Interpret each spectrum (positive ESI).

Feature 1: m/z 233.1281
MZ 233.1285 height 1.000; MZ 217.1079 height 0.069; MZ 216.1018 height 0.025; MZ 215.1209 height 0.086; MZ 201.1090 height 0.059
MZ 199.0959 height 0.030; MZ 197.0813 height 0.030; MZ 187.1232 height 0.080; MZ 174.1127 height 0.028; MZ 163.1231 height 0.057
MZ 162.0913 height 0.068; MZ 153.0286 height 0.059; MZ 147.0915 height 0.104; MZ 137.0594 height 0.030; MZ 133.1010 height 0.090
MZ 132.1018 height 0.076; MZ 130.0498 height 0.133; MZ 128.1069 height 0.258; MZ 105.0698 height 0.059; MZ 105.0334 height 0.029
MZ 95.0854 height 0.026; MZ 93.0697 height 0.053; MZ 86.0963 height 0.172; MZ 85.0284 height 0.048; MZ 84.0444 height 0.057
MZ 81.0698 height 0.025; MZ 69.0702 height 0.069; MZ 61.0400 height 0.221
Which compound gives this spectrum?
C13H17N2O2+; most likely C13H16N2O2 as [M+H]+. No structure assigned. Confidence 0.85. tR 2.1 min.
Assigned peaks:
  m/z 69.0702 C5H9+
  m/z 81.0698 C6H9+
  m/z 84.0444 C4H6NO+
  m/z 85.0284 C4H5O2+
  m/z 86.0963 C5H12N+
  m/z 93.0697 C7H9+
  m/z 95.0854 C7H11+
  m/z 105.0334 C7H5O+
  m/z 105.0698 C8H9+
  m/z 128.1069 C7H14NO+
  m/z 133.1010 C10H13+
  m/z 137.0594 C8H9O2+ (C5H8N2 lost)
  m/z 147.0915 C9H11N2+ (C4H6O2 lost)
  m/z 162.0913 C10H12NO+ (C3H5NO lost)
  m/z 163.1231 C10H15N2+ (C3H2O2 lost)
  m/z 187.1232 C12H15N2+ (CH2O2 lost)
  m/z 216.1018 C13H14NO2+ (NH3 lost)
  m/z 233.1285 C13H17N2O2+ (precursor)
Chance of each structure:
  0.17 Mofebutazone, CCCCC1C(=O)NN(c2ccccc2)C1=O as [M+H]+
  0.03 Heptabarb, CCC1(C2=CCCCCC2)C(=O)NC(=O)NC1=O as [M+H-H2O]+
  0.80 other

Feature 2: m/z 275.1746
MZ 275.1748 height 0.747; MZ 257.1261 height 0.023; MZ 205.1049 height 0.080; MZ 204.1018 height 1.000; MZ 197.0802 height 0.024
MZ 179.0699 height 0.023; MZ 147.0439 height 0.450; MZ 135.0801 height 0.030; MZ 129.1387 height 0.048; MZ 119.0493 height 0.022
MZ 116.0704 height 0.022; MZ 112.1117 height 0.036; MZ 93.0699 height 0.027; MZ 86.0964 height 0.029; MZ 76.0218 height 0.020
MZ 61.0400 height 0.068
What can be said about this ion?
[M+H]+ of C16H22N2O2, probably O=C(C=Cc1ccc(O)cc1)NCCCN1CCCC1. Confidence 0.72. tR 2.1 min.
Assigned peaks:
  m/z 129.1387 C7H17N2+ (piece *NCCCN1CCCC1)
  m/z 147.0439 C9H7O2+ coumaroyl acylium
  m/z 204.1018 C12H14NO2+ (piece *CCCNC(=O)C=Cc1ccc(O)cc1)
  m/z 275.1748 C16H23N2O2+ (precursor)
Chance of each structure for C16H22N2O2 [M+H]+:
  0.72 O=C(C=Cc1ccc(O)cc1)NCCCN1CCCC1
  0.28 other

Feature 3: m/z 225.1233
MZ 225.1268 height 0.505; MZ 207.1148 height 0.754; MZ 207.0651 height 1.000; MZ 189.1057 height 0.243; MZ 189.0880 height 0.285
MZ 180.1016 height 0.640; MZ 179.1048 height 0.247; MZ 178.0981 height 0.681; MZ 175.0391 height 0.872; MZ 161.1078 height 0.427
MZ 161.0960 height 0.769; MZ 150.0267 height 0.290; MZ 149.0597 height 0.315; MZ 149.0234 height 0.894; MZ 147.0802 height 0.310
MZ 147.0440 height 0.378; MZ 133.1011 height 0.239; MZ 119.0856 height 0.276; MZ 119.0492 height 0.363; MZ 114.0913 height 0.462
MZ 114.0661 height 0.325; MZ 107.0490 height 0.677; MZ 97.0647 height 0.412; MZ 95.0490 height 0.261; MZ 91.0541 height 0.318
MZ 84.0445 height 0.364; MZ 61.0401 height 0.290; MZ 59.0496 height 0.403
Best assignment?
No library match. No confident formula. Neutral losses: CH3NO to 180.1016, CH2O2 + H2O to 161.1078. Low-mass fragments fit 161.1078 C10H13N2+, 133.1011 C10H13+, 119.0856 C9H11+, 114.0913 C6H12NO+, 107.0490 C7H7O+, 97.0647 C6H9O+, 95.0490 C6H7O+, 91.0541 C7H7+, 84.0445 C4H6NO+, 59.0496 C3H7O+. tR 2.1 min.

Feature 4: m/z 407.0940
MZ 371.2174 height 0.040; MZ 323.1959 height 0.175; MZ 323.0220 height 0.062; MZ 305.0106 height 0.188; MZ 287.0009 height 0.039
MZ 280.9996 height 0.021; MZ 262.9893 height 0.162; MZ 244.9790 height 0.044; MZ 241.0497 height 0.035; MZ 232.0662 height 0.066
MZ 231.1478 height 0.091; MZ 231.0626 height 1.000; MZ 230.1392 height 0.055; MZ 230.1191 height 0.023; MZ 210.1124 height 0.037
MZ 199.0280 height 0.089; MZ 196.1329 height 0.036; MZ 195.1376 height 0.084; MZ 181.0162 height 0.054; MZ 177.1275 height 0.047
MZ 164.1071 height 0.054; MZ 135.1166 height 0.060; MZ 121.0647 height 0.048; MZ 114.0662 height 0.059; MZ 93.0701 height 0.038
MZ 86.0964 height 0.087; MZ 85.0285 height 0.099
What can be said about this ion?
C17H20NaO10+; most likely C17H20O10 as [M+Na]+. No structure assigned. Confidence 0.76. tR 2.1 min.
Assigned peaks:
  m/z 85.0285 C4H5O2+
  m/z 121.0647 C8H9O+
  m/z 135.1166 C10H15+
  m/z 177.1275 C12H17O+
  m/z 231.0626 C11H12NaO4+

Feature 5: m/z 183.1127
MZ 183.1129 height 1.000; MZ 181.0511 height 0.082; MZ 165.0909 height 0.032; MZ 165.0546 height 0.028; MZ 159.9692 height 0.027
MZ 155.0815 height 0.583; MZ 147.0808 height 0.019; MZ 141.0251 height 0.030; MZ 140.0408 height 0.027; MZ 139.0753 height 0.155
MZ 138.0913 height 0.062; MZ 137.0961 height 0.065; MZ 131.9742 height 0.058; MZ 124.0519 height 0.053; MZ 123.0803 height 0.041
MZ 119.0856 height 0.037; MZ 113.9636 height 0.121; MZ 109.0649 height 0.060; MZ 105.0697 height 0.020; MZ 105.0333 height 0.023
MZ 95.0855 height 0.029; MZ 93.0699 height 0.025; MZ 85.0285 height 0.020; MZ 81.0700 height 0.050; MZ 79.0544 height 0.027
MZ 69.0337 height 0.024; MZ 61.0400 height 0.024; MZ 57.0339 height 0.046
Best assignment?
C9H15N2O2+; most likely C9H14N2O2 as [M+H]+. No structure assigned. Confidence 0.78. tR 2.2 min.
Assigned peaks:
  m/z 57.0339 C3H5O+
  m/z 69.0337 C4H5O+
  m/z 79.0544 C6H7+
  m/z 81.0700 C6H9+
  m/z 93.0699 C7H9+ (C2H6N2O2 lost)
  m/z 95.0855 C7H11+ (C2H4N2O2 lost)
  m/z 109.0649 C7H9O+ (C2H6N2O lost)
  m/z 123.0803 C8H11O+ (CH4N2O lost)
  m/z 138.0913 C8H12NO+ (CH3NO lost)
  m/z 139.0753 C8H11O2+ (CH4N2 lost)
  m/z 155.0815 C7H11N2O2+ (C2H4 lost)
  m/z 183.1129 C9H15N2O2+ (precursor)

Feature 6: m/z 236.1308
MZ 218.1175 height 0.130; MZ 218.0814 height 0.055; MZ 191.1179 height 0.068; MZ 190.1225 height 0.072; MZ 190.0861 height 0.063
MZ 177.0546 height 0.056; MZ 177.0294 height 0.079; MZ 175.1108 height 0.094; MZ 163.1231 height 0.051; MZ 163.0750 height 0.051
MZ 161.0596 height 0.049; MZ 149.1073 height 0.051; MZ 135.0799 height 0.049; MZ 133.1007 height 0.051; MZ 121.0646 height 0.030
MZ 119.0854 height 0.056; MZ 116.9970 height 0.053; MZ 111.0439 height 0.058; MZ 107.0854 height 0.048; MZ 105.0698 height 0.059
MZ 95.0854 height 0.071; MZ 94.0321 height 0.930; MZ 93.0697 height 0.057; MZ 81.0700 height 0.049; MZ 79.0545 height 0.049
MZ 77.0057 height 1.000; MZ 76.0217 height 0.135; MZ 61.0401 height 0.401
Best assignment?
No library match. No confident formula. tR 2.2 min.

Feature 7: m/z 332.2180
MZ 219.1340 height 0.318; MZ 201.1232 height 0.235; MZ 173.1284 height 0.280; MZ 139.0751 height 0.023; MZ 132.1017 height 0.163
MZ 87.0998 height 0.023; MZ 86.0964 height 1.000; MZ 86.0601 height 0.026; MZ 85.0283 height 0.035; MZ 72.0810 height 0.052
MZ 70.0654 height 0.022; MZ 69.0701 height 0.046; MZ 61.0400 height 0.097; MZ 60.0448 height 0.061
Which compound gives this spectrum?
Tentatively Leu-Ser-Ile, CCC(C)C(NC(=O)C(CO)NC(=O)C(N)CC(C)C)C(=O)O or a related isomer (C15H29N3O5, [M+H]+). Confidence 0.51. tR 2.2 min.
Assigned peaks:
  m/z 60.0448 C2H6NO+
  m/z 69.0701 C5H9+
  m/z 72.0810 C4H10N+
  m/z 86.0964 C5H12N+
  m/z 132.1017 C6H14NO2+
  m/z 173.1284 C8H17N2O2+
  m/z 201.1232 C9H17N2O3+
  m/z 219.1340 C9H19N2O4+
Chance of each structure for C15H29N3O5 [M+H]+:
  0.11 Ile-Ser-Ile, CCC(C)C(N)C(=O)NC(CO)C(=O)NC(C(=O)O)C(C)CC
  0.06 Leu-Ser-Leu, CC(C)CC(N)C(=O)NC(CO)C(=O)NC(CC(C)C)C(=O)O
  0.04 Ile-Ser-Leu, CCC(C)C(N)C(=O)NC(CO)C(=O)NC(CC(C)C)C(=O)O
  0.04 Leu-Ser-Ile, CCC(C)C(NC(=O)C(CO)NC(=O)C(N)CC(C)C)C(=O)O
  0.75 other

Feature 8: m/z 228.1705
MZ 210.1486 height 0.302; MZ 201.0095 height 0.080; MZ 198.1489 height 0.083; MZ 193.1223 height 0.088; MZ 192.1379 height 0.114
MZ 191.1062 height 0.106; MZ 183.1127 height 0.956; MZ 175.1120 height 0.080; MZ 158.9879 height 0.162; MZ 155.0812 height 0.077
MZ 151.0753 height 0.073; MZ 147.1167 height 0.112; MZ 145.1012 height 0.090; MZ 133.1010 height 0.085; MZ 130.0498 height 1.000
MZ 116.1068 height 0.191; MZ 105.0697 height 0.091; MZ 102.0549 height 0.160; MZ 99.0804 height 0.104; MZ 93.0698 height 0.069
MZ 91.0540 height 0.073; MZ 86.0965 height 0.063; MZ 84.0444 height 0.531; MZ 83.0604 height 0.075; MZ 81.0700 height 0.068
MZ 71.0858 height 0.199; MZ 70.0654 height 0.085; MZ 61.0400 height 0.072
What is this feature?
Best ion formula, uncertain: C11H22N3O2+. Another ion of the same compound would help confirm this. Confidence 0.53. tR 2.2 min.
Assigned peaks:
  m/z 70.0654 C4H8N+
  m/z 71.0858 C5H11+
  m/z 81.0700 C6H9+
  m/z 83.0604 C4H7N2+
  m/z 84.0444 C4H6NO+
  m/z 86.0965 C5H12N+
  m/z 91.0540 C7H7+
  m/z 93.0698 C7H9+
  m/z 99.0804 C6H11O+
  m/z 102.0549 C4H8NO2+
  m/z 105.0697 C8H9+
  m/z 116.1068 C6H14NO+
  m/z 133.1010 C10H13+ (CH9N3O2 lost)
  m/z 155.0812 C7H11N2O2+ (C4H11N lost)
  m/z 183.1127 C9H15N2O2+ (C2H7N lost)

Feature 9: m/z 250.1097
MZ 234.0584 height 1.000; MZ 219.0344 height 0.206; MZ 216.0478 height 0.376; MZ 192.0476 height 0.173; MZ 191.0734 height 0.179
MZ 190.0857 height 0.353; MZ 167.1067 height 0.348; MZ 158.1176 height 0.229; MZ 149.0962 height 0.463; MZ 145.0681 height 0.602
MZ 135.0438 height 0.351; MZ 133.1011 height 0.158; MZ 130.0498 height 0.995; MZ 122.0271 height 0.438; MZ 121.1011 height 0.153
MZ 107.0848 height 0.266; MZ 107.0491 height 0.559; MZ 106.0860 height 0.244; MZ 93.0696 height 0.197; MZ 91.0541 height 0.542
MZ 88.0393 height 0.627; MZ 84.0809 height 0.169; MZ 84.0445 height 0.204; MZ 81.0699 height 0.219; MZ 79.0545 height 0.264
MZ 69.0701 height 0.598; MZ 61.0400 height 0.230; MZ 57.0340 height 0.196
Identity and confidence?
Best ion formula, uncertain: C10H20NO4S+. Another ion of the same compound would help confirm this. Confidence 0.86. tR 2.2 min.
Assigned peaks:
  m/z 57.0340 C3H5O+
  m/z 69.0701 C5H9+
  m/z 79.0545 C6H7+
  m/z 81.0699 C6H9+
  m/z 84.0445 C4H6NO+
  m/z 84.0809 C5H10N+
  m/z 88.0393 C3H6NO2+
  m/z 91.0541 C7H7+
  m/z 93.0696 C7H9+
  m/z 106.0860 C4H12NO2+
  m/z 107.0491 C7H7O+
  m/z 107.0848 C8H11+
  m/z 121.1011 C9H13+
  m/z 122.0271 C3H8NO2S+
  m/z 130.0498 C5H8NO3+
  m/z 133.1011 C10H13+
  m/z 135.0438 C8H7O2+
  m/z 145.0681 C7H13OS+
  m/z 149.0962 C10H13O+
  m/z 158.1176 C8H16NO2+ (C2H4O2S lost)
  m/z 167.1067 C10H15O2+ (H5NO2S lost)
  m/z 191.0734 C8H15O3S+ (C2H5NO lost)

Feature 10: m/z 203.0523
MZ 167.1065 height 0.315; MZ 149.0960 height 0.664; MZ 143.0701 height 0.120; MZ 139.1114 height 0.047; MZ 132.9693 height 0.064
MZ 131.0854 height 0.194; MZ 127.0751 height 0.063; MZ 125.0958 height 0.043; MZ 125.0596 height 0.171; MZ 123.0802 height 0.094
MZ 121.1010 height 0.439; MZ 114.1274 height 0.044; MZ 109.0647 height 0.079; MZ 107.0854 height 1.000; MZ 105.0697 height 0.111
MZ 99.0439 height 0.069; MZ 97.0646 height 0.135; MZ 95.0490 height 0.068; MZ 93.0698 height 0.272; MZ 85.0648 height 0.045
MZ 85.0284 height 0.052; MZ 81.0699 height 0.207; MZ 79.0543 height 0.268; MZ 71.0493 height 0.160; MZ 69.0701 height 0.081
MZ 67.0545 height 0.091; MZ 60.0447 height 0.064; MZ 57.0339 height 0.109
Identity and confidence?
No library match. No confident formula. Low-mass fragments fit 131.0854 C10H11+, 105.0697 C8H9+, 79.0543 C6H7+, 71.0493 C4H7O+, 57.0339 C3H5O+. tR 2.2 min.

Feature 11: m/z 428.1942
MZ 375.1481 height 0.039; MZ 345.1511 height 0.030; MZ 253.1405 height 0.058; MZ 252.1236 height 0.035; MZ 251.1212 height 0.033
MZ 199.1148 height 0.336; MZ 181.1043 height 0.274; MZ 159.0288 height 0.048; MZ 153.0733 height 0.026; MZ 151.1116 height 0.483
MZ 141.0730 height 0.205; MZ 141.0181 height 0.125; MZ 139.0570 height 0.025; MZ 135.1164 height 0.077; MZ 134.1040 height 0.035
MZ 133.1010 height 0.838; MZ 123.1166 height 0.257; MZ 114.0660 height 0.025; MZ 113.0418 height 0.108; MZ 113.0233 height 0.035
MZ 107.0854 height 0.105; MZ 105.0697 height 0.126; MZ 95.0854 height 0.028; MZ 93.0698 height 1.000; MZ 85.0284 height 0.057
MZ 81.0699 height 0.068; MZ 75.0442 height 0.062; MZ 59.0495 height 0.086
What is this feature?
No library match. Formula candidates: C17H34NO9S+ (97% of fragment height). Low-mass fragments fit 151.1116 C10H15O+, 135.1164 C10H15+, 133.1010 C10H13+, 123.1166 C9H15+, 107.0854 C8H11+, 105.0697 C8H9+, 93.0698 C7H9+, 85.0284 C4H5O2+, 81.0699 C6H9+, 75.0442 C3H7O2+, 59.0495 C3H7O+. tR 2.3 min.

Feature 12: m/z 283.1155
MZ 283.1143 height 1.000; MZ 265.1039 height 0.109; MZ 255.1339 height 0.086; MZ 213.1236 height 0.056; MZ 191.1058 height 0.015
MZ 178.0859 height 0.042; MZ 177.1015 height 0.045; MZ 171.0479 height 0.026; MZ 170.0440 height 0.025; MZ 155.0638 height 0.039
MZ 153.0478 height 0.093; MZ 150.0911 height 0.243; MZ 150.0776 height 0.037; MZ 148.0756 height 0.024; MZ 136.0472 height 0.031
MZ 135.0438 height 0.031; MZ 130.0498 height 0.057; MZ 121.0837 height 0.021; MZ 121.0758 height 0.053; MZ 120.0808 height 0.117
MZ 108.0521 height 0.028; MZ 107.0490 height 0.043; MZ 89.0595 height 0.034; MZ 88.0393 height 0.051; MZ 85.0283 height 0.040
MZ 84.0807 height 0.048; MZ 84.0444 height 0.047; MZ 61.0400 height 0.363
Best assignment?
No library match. No confident formula. Neutral losses: H2O to 265.1039. Low-mass fragments fit 150.0911 C9H12NO+, 150.0776 C6H8N5+, 130.0498 C5H8NO3+, 121.0758 C7H9N2+, 120.0808 C8H10N+, 107.0490 C7H7O+, 89.0595 C4H9O2+, 88.0393 C3H6NO2+, 85.0283 C4H5O2+, 84.0807 C5H10N+, 84.0444 C4H6NO+. tR 2.3 min.

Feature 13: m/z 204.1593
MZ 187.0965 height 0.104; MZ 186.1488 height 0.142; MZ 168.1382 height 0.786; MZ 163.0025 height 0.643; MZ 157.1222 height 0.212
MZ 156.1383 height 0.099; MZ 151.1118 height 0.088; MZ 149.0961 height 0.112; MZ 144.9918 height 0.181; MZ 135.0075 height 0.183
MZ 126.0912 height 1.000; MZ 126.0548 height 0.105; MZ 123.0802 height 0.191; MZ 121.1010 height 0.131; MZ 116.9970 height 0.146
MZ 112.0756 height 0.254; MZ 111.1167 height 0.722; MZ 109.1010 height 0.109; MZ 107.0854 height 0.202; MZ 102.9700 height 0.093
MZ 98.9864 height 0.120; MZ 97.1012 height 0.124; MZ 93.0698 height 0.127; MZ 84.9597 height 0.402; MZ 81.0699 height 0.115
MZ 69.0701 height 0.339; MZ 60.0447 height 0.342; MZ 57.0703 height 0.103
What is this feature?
C10H22NO3+; most likely C10H21NO3 as [M+H]+. No structure assigned. Confidence 0.76. tR 2.3 min.
Assigned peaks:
  m/z 57.0703 C4H9+
  m/z 60.0447 C2H6NO+
  m/z 69.0701 C5H9+
  m/z 81.0699 C6H9+
  m/z 93.0698 C7H9+
  m/z 97.1012 C7H13+
  m/z 107.0854 C8H11+ (C2H11NO3 lost)
  m/z 109.1010 C8H13+ (C2H9NO3 lost)
  m/z 111.1167 C8H15+ (C2H7NO3 lost)
  m/z 112.0756 C6H10NO+ (C4H12O2 lost)
  m/z 121.1010 C9H13+ (CH9NO3 lost)
  m/z 123.0802 C8H11O+ (C2H11NO2 lost)
  m/z 126.0912 C7H12NO+ (C3H10O2 lost)
  m/z 151.1118 C10H15O+ (2 H2O + NH3 lost)
  m/z 156.1383 C9H18NO+ (CH4O2 lost)
  m/z 157.1222 C9H17O2+ (CH5NO lost)
  m/z 168.1382 C10H18NO+ (2 H2O lost)
  m/z 186.1488 C10H20NO2+ (H2O lost)

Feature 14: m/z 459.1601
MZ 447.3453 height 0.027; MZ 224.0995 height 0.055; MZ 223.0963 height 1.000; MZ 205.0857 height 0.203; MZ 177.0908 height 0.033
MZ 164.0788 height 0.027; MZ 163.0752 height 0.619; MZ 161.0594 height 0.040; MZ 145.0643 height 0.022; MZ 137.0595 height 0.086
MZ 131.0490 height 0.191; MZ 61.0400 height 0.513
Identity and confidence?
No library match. Formula candidates: C19H27N2O11+ (97% of fragment height). Top candidate: [M+H]+ of C19H26N2O11. Assuming C19H27N2O11+: fragments: 223.0963 C12H15O4+, 205.0857 C12H13O3+, 163.0752 C10H11O2+, 137.0595 C8H9O2+, 131.0490 C9H7O+. tR 2.3 min.

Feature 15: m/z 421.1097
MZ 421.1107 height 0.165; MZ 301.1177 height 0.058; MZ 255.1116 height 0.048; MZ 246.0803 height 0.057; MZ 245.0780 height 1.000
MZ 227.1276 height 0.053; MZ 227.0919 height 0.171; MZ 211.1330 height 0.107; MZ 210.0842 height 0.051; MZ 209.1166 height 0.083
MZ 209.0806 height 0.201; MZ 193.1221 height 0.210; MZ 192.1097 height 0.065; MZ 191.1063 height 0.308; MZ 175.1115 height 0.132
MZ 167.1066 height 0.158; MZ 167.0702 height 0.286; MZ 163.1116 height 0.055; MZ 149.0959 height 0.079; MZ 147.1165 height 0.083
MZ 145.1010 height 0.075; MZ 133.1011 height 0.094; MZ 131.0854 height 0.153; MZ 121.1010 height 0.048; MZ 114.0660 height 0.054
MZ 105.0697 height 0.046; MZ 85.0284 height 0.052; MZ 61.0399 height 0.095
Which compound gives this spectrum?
C18H22NaO10+; most likely C18H22O10 as [M+Na]+. No structure assigned. Confidence 0.80. tR 2.3 min.
Assigned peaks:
  m/z 85.0284 C4H5O2+
  m/z 105.0697 C8H9+
  m/z 121.1010 C9H13+
  m/z 131.0854 C10H11+
  m/z 133.1011 C10H13+
  m/z 145.1010 C11H13+
  m/z 147.1165 C11H15+
  m/z 149.0959 C10H13O+
  m/z 163.1116 C11H15O+
  m/z 167.0702 C9H11O3+
  m/z 167.1066 C10H15O2+
  m/z 175.1115 C12H15O+
  m/z 191.1063 C12H15O2+
  m/z 193.1221 C12H17O2+
  m/z 209.0806 C11H13O4+
  m/z 209.1166 C12H17O3+
  m/z 211.1330 C12H19O3+
  m/z 227.0919 C11H15O5+
  m/z 227.1276 C12H19O4+
  m/z 245.0780 C12H14NaO4+
  m/z 421.1107 C18H22NaO10+ (precursor)

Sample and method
Source: Homo sapiens
Acquired on: Q Exactive
Study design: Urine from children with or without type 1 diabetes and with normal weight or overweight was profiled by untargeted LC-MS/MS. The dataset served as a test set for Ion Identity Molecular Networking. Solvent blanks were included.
Sample metadata: method: C18 RP-UHPLC, positive mode, Q Exactive; material: urine; clinical group: type 1 diabetes, overweight
Dataset: IIN - Seed Urine Data
Keywords: Urine, Diabetes, Human
